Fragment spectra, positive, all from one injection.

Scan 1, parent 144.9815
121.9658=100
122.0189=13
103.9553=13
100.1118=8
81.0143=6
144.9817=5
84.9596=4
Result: Reads as inorganic or metal-containing ion. Estimated probability 0.80. Retention time: 3.4 min.

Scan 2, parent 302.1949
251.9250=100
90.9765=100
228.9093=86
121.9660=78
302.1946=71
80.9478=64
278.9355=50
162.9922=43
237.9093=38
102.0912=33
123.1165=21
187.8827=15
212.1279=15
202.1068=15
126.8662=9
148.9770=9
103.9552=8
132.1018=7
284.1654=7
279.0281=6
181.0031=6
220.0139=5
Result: Low-mass fragments fit 132.1018 C6H14NO2+, 123.1165 C9H15+, 102.0912 C5H12NO+. Formula: undetermined. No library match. Retention time: 9.7 min.

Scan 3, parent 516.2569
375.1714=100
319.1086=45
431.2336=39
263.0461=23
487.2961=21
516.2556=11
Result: Formula: undetermined. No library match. Retention time: 6.0 min.

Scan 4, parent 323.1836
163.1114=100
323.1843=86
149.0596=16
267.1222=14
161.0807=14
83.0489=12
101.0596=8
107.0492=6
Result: Tentative composition C18H27O5+. Estimated probability 0.60. Retention time: 6.5 min.
Possible structures for C18H26O5 [M+H]+ (probability): CC(C)(C)c1cc(CCC(=O)OCC2(CO)COC2)ccc1O (in silico), p=0.14; none of these, p=0.86
Fragment ions: 323.1843: precursor; 267.1222: C14H19O5+ (loss of C4H8); 163.1114: C11H15O+ (loss of C7H12O4); 161.0807: C7H13O4+ (loss of C11H14O); 149.0596: C9H9O2+ (loss of C9H18O3); 107.0492: C7H7O+; 101.0596: C5H9O2+; 83.0489: C5H7O+

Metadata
Source: Homo sapiens
Mass spectrometer: Q Exactive
Extract: methanol-water (1:1)
Clinical group: no disease reported
Material: tooth powder
Method: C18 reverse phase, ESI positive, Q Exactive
Title: phase2 1000 teeth
Repository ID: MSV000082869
